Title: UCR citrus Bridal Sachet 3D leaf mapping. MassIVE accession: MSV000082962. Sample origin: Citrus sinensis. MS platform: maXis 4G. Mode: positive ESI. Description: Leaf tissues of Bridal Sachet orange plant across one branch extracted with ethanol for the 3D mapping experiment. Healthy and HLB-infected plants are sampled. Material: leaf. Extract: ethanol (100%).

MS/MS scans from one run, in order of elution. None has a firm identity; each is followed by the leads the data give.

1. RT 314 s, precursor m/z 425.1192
334.940:0.9% / 354.215:1.0% / 373.094:0.9% / 395.073:21.8% "C19H16NaO8+ (loss of C2H6)" / 395.393:1.2% / 396.078:4.3% / 397.099:1.1% / 410.095:8.1% / 411.097:3.1% / 425.119:100.0% "precursor"
Result: Likely formula C21H22O8 ([M+Na]+, ion C21H22NaO8+). A better scan would help confirm this.

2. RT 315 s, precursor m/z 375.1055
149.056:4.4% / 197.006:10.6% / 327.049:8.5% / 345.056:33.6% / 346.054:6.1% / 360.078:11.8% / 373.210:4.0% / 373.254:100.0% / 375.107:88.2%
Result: Composition C19H19O8+; not identified further. A better scan would help confirm this.

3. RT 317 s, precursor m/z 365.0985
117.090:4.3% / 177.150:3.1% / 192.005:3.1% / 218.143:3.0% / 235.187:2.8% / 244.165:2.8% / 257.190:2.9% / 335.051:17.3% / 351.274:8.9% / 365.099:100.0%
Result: Ion formula probably C19H18NaO6+.

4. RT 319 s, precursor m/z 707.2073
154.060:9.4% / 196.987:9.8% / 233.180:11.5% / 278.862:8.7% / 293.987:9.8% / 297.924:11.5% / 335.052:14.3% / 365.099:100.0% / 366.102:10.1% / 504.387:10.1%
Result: Tentatively 6-Demethoxytangeretin, COc1ccc(-c2cc(=O)c3c(OC)cc(OC)c(OC)c3o2)cc1 or a related isomer (C19H18O6, [2M+Na]+). Likely class: Flavonoids. Another ion of the same compound would help confirm this.

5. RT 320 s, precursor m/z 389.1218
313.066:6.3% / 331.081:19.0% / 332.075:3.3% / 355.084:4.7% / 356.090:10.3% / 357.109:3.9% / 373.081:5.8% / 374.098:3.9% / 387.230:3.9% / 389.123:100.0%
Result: Tentatively Artemetin, COc1ccc(-c2oc3cc(OC)c(OC)c(O)c3c(=O)c2OC)cc1OC or a related isomer (C20H20O8, [M+H]+).

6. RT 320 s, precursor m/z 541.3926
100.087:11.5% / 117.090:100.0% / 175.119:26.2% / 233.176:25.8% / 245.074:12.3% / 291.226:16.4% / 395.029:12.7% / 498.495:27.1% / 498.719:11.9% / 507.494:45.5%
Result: Composition C27H57O10+; not identified further. A better scan would help confirm this. Some main peaks are unassigned, so the spectrum may be mixed.

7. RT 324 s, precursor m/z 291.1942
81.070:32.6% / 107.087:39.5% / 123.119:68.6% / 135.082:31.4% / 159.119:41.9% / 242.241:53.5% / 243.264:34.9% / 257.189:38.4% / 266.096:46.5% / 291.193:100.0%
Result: Ion formula probably C18H27O3+. A better scan would help confirm this.

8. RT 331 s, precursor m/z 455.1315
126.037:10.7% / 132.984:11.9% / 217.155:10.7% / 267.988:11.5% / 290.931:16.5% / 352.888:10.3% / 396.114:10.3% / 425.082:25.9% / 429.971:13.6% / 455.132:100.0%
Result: Ion formula probably C22H24NaO9+. A better scan would help confirm this.

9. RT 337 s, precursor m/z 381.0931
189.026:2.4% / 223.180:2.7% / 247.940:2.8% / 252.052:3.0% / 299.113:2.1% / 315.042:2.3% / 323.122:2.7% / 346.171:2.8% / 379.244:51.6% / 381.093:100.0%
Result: Ion formula probably C19H18NaO7+. A better scan would help confirm this.

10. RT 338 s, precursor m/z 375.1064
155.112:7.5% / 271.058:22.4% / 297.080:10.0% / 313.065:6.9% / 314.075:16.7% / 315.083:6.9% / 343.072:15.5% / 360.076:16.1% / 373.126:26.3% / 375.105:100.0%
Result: Ion formula probably C19H19O8+.

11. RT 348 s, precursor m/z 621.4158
150.935:4.4% / 323.106:5.2% / 323.144:49.7% / 324.153:12.7% / 357.027:4.8% / 573.171:6.3% / 602.019:6.1% / 603.400:5.0% "C30H60NaO10+ (loss of H2O)" / 619.427:5.0% / 621.422:100.0% "precursor"
Result: Tentatively PPG (10), CC(O)COC(C)COC(C)COC(C)COC(C)COC(C)COC(C)COC(C)COC(C)COC(C)CO or a related isomer (C30H62O11, [M+Na]+). Another ion of the same compound would help confirm this.

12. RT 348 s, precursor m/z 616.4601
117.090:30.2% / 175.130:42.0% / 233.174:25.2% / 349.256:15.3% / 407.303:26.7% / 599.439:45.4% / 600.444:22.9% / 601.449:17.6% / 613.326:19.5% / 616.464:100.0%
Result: Ion formula probably C30H66NO11+. A better scan would help confirm this.

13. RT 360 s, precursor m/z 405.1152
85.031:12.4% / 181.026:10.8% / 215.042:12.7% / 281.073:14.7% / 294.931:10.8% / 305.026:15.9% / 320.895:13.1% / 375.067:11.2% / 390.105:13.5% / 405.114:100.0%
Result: Composition C20H21O9+; not identified further. A better scan would help confirm this.

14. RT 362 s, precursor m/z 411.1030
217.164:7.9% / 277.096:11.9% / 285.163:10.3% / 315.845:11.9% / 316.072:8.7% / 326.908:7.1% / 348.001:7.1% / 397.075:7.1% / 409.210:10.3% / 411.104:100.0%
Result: Ion formula probably C20H20NaO8+. A better scan would help confirm this.

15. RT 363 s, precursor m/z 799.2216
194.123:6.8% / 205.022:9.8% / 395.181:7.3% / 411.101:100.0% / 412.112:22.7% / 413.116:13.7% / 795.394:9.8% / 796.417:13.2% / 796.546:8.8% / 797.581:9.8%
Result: Composition C40H40NaO16+; not identified further. A better scan would help confirm this.
Ranked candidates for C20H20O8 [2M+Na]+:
  5-Demethylnobiletin, COc1ccc(-c2cc(=O)c3c(O)c(OC)c(OC)c(OC)c3o2)cc1OC, p=0.12
  none of these, p=0.88

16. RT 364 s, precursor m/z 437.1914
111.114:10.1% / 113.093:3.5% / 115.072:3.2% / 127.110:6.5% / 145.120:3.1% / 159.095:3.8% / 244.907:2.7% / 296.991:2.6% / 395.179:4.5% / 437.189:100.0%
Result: Ion formula probably C24H30NaO6+. A better scan would help confirm this.

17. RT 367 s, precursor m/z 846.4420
119.085:19.2% "C9H11+" / 135.081:7.5% "C9H11O+" / 281.136:4.2% "C15H21O5+" / 415.210:29.7% "C24H31O6+" / 416.215:6.2% / 432.239:6.2% / 437.193:100.0% / 438.198:18.6%
Result: Ion formula probably C48H64NO12+. Another ion of the same compound would help confirm this.

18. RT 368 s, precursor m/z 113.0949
90.947:3.7% / 95.084:21.8% "C7H11+ (loss of H2O)" / 96.096:3.1% / 113.096:100.0% "precursor"
Result: Likely formula C7H12O ([M+H]+, ion C7H13O+).
Ranked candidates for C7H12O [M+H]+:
  2-methylcyclohexanone, CC1CCCCC1=O, p=0.13
  none of these, p=0.87

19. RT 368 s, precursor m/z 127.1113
80.063:12.4% / 95.084:53.8% "C7H11+ (loss of CH4O)" / 97.066:12.0% "C6H9O+ (loss of C2H6)" / 104.944:8.8% / 111.082:13.5% / 114.998:5.2% / 127.112:100.0% "precursor"
Result: Likely formula C8H14O ([M+H]+, ion C8H15O+).

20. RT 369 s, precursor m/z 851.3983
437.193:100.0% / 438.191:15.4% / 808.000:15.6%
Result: Ion formula probably C48H60NaO12+.

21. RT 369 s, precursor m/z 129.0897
81.031:5.3% / 96.028:3.9% / 97.065:30.2% "C6H9O+ (loss of CH4O)" / 99.078:5.7% / 110.935:2.9% / 111.080:58.8% "C7H11O+ (loss of H2O)" / 115.062:5.3% / 118.147:2.7% / 129.091:100.0% "precursor"
Result: Ion formula probably C7H13O2+.

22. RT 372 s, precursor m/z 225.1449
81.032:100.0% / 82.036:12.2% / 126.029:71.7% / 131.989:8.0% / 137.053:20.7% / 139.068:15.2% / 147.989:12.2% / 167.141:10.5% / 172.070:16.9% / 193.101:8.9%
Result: Likely formula C11H22O3 ([M+Na]+, ion C11H22NaO3+). Another ion of the same compound would help confirm this.

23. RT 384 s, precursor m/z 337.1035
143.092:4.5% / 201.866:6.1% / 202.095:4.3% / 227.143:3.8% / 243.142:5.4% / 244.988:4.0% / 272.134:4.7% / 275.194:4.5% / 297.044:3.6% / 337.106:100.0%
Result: Ion formula probably C18H18NaO5+. Another ion of the same compound would help confirm this.

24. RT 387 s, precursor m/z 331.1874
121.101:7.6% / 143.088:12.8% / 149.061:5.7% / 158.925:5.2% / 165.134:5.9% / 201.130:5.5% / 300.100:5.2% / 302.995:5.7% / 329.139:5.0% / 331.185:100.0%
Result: Ion formula probably C18H28NaO4+. Another ion of the same compound would help confirm this.

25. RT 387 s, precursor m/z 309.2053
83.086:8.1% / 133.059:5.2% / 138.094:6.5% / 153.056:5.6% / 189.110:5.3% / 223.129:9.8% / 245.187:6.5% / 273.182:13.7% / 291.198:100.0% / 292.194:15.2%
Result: Likely formula C18H28O4 ([M+H]+, ion C18H29O4+).

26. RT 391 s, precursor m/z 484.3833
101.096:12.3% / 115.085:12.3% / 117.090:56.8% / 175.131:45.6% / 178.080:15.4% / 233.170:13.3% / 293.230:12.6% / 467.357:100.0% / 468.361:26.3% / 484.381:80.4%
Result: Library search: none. Formula: undetermined. Losses from the precursor: NH3 to 467.357. By mass alone: 115.085 C5H11N2O+.

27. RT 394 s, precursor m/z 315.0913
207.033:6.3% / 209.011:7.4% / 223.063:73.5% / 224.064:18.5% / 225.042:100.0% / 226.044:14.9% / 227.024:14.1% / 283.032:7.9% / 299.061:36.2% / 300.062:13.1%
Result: Likely siloxane background ion.

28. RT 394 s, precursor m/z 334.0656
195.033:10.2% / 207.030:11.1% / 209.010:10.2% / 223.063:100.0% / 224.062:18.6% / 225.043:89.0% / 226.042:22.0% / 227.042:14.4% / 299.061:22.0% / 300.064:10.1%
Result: Likely siloxane background ion.

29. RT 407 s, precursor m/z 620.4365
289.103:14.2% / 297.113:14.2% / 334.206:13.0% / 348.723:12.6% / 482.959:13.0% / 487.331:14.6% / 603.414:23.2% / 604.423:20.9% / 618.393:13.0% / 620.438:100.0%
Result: Composition C32H62NO10+; not identified further. A better scan would help confirm this.

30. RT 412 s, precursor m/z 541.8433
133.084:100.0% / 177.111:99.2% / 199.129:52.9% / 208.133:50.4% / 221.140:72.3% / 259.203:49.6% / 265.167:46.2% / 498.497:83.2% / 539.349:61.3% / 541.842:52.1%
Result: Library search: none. Formula: undetermined.

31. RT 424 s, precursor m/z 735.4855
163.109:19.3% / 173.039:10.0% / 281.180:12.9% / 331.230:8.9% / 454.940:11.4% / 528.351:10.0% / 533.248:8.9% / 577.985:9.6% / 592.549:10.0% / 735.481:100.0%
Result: Ion formula probably C38H71O13+. Another ion of the same compound would help confirm this.

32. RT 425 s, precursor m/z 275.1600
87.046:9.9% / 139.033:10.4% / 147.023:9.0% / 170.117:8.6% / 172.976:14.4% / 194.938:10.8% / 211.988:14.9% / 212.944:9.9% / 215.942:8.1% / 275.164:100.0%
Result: Ion formula probably C15H24NaO3+. Another ion of the same compound would help confirm this.

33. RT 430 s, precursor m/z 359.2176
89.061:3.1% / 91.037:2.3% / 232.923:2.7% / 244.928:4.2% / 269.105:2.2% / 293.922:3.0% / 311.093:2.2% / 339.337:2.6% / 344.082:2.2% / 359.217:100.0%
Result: Ion formula probably C22H31O4+. A better scan would help confirm this.

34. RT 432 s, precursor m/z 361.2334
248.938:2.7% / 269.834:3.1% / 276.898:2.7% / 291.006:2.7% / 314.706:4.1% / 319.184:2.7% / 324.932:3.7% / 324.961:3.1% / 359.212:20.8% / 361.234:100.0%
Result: Ion formula probably C20H34NaO4+. A better scan would help confirm this.
